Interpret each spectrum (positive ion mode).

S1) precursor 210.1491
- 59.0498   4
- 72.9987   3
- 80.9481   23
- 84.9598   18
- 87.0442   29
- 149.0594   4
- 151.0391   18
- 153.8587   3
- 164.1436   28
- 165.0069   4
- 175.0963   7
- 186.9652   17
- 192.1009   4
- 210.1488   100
Likely formula C12H19NO2 ([M+H]+, ion C12H20NO2+). RT 1.7 min.

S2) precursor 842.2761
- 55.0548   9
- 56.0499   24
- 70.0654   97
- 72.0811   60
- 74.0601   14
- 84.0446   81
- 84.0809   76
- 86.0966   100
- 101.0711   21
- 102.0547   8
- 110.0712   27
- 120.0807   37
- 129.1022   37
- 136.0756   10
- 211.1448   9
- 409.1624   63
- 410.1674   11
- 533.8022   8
Low-mass fragments fit 136.0756 C8H10NO+, 129.1022 C6H13N2O+, 120.0807 C8H10N+, 110.0712 C5H8N3+, 102.0547 C4H8NO2+, 101.0711 C4H9N2O+, 86.0966 C5H12N+, 84.0809 C5H10N+, 84.0446 C4H6NO+, 74.0601 C3H8NO+, 72.0811 C4H10N+, 70.0654 C4H8N+, 56.0499 C3H6N+, 55.0548 C4H7+. RT 5.3 min.

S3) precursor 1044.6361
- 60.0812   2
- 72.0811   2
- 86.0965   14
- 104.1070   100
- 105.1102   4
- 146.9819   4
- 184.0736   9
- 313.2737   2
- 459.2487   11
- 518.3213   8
Low-mass fragments fit 104.1070 C5H14NO+, 86.0965 C5H12N+. RT 6.3 min.

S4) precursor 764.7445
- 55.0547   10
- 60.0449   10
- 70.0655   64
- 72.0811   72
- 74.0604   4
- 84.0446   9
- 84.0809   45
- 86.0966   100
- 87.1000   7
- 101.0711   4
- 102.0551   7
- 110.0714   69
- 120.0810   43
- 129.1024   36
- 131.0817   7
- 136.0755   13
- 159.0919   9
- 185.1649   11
Low-mass fragments fit 159.0919 C10H11N2+, 136.0755 C8H10NO+, 131.0817 C5H11N2O2+, 129.1024 C6H13N2O+, 120.0810 C8H10N+, 110.0714 C5H8N3+, 102.0551 C4H8NO2+, 86.0966 C5H12N+, 84.0809 C5H10N+, 84.0446 C4H6NO+, 72.0811 C4H10N+, 70.0655 C4H8N+, 60.0449 C2H6NO+, 55.0547 C4H7+. RT 4.6 min.

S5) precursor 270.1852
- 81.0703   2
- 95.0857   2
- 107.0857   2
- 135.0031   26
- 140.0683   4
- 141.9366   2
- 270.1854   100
Low-mass fragments fit 107.0857 C8H11+, 95.0857 C7H11+, 81.0703 C6H9+. RT 4.3 min.

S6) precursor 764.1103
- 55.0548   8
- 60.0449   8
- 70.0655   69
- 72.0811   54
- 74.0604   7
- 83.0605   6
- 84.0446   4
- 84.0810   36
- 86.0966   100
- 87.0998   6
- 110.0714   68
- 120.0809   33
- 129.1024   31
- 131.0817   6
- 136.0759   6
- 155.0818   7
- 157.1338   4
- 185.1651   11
Low-mass fragments fit 155.0818 C7H11N2O2+, 136.0759 C8H10NO+, 131.0817 C5H11N2O2+, 129.1024 C6H13N2O+, 120.0809 C8H10N+, 110.0714 C5H8N3+, 86.0966 C5H12N+, 84.0810 C5H10N+, 83.0605 C4H7N2+, 74.0604 C3H8NO+, 72.0811 C4H10N+, 70.0655 C4H8N+, 60.0449 C2H6NO+, 55.0548 C4H7+. RT 4.3 min.

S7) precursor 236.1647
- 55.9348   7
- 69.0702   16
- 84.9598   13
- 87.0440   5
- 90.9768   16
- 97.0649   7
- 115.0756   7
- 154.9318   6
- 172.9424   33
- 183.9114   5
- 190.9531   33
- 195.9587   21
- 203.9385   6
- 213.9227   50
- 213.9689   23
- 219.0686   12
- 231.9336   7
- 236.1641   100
Low-mass fragments fit 115.0756 C6H11O2+, 97.0649 C6H9O+, 87.0440 C4H7O2+, 69.0702 C5H9+. RT 1.4 min.

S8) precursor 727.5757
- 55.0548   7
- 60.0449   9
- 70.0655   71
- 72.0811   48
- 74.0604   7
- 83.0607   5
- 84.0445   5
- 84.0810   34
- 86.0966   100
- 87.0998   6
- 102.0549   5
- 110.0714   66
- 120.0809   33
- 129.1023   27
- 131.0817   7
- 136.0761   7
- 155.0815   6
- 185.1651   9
Low-mass fragments fit 155.0815 C7H11N2O2+, 136.0761 C8H10NO+, 131.0817 C5H11N2O2+, 129.1023 C6H13N2O+, 120.0809 C8H10N+, 110.0714 C5H8N3+, 86.0966 C5H12N+, 84.0810 C5H10N+, 74.0604 C3H8NO+, 72.0811 C4H10N+, 70.0655 C4H8N+, 60.0449 C2H6NO+, 55.0548 C4H7+. RT 4.4 min.

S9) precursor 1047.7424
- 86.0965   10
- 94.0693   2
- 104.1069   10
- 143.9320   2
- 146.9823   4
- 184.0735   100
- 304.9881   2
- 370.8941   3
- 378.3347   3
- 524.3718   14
Low-mass fragments fit 104.1069 C5H14NO+, 86.0965 C5H12N+. RT 6.8 min.

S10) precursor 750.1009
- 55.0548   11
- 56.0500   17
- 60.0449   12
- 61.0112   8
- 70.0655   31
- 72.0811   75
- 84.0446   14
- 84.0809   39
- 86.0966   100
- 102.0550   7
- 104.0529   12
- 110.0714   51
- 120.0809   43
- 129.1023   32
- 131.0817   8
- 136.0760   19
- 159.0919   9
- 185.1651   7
Low-mass fragments fit 159.0919 C10H11N2+, 136.0760 C8H10NO+, 131.0817 C5H11N2O2+, 129.1023 C6H13N2O+, 120.0809 C8H10N+, 110.0714 C5H8N3+, 102.0550 C4H8NO2+, 86.0966 C5H12N+, 84.0809 C5H10N+, 84.0446 C4H6NO+, 72.0811 C4H10N+, 70.0655 C4H8N+, 60.0449 C2H6NO+, 56.0500 C3H6N+, 55.0548 C4H7+. RT 4.6 min.

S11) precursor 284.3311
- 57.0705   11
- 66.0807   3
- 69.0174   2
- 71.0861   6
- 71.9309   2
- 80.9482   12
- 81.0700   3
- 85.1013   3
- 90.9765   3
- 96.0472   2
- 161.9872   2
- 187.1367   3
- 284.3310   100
Low-mass fragments fit 85.1013 C6H13+, 81.0700 C6H9+, 71.0861 C5H11+, 57.0705 C4H9+. RT 7.6 min.

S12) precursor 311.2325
- 51.9722   5
- 97.0652   8 "C6H9O+"
- 109.0647   6 "C7H9O+"
- 113.0596   12 "C6H9O2+"
- 122.0970   7 "C8H12N+"
- 123.0412   6
- 138.1279   100 "C9H16N+"
- 162.1286   7 "C11H16N+"
- 180.1383   33 "C11H18NO+"
- 181.0237   46
- 196.1558   8
- 260.9316   9
- 270.9162   8
- 288.9276   42
- 293.2213   11 "C17H29N2O2+ loss of H2O"
- 311.2315   38 "precursor"
Best ion formula, uncertain: C17H31N2O3+. RT 3.0 min.

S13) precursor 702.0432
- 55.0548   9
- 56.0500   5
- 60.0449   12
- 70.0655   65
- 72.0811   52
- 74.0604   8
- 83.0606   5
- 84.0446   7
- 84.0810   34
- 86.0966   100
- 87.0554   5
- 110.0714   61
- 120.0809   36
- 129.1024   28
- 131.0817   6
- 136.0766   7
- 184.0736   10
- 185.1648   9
Low-mass fragments fit 131.0817 C5H11N2O2+, 129.1024 C6H13N2O+, 120.0809 C8H10N+, 110.0714 C5H8N3+, 86.0966 C5H12N+, 84.0810 C5H10N+, 84.0446 C4H6NO+, 74.0604 C3H8NO+, 72.0811 C4H10N+, 70.0655 C4H8N+, 60.0449 C2H6NO+, 55.0548 C4H7+. RT 4.4 min.

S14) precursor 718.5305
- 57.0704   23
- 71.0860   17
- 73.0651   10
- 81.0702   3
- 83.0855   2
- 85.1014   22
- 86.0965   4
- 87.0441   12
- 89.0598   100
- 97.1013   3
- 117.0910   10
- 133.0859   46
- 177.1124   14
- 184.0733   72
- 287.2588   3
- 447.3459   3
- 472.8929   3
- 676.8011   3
Low-mass fragments fit 133.0859 C6H13O3+, 117.0910 C6H13O2+, 89.0598 C4H9O2+, 87.0441 C4H7O2+, 85.1014 C6H13+, 73.0651 C4H9O+, 71.0860 C5H11+, 57.0704 C4H9+. RT 6.7 min.

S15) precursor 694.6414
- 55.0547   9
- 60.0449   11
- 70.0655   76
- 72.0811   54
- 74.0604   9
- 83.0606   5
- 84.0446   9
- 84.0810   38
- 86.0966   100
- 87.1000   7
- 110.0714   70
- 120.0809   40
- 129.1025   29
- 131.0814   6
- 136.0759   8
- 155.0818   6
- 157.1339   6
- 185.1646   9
Low-mass fragments fit 157.1339 C8H17N2O+, 155.0818 C7H11N2O2+, 136.0759 C8H10NO+, 131.0814 C5H11N2O2+, 129.1025 C6H13N2O+, 120.0809 C8H10N+, 110.0714 C5H8N3+, 86.0966 C5H12N+, 84.0810 C5H10N+, 84.0446 C4H6NO+, 83.0606 C4H7N2+, 74.0604 C3H8NO+, 72.0811 C4H10N+, 70.0655 C4H8N+, 60.0449 C2H6NO+, 55.0547 C4H7+. RT 4.4 min.

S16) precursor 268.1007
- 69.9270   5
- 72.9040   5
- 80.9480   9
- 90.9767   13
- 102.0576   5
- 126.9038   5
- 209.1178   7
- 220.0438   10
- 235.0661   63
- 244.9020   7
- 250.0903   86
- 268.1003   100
Losses from the precursor: H2O to 250.0903. Candidate ion formulas, none certain: C13H18NO3S+ (48% of fragment height). If right, neutral C13H17NO3S, [M+H]+. If C13H18NO3S+: peaks explained: 250.0903 C13H16NO2S+, 209.1178 C12H17O3+. RT 4.4 min.

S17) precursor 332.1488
- 84.9594   2
- 105.0334   11 "C7H5O+"
- 135.0030   17
- 149.0597   100 "C9H9O2+"
- 211.2526   3
- 308.8997   3
- 332.1487   5 "precursor"
Likely Diethylene glycol dibenzoate, O=C(OCCOCCOC(=O)c1ccccc1)c1ccccc1 or a close isomer (C18H18O5, [M+NH4]+). Class: Benzene and substituted derivatives. RT 1.4 min.
Chance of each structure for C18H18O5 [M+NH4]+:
  Diethylene glycol dibenzoate, O=C(OCCOCCOC(=O)c1ccccc1)c1ccccc1 (47%)
  none of these (53%)

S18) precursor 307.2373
- 81.0695   2 "C6H9+"
- 84.0809   21 "C5H10N+"
- 107.0855   2 "C8H11+"
- 118.0442   2
- 128.0707   9 "C6H10NO2+"
- 130.0867   3 "C6H12NO2+"
- 161.1322   2 "C12H17+"
- 166.1796   2
- 178.1594   9 "C12H20N+"
- 262.2165   17 "C17H28NO+ loss of CH3NO"
- 307.2370   100 "precursor"
Likely formula C18H30N2O2 ([M+H]+, ion C18H31N2O2+). RT 2.1 min.

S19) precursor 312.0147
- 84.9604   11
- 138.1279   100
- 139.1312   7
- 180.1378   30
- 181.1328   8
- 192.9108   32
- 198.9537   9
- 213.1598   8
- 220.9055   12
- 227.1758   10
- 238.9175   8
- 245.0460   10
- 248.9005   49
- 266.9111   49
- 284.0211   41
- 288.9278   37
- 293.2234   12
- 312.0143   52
Losses from the precursor: CO to 284.0211. RT 2.8 min.
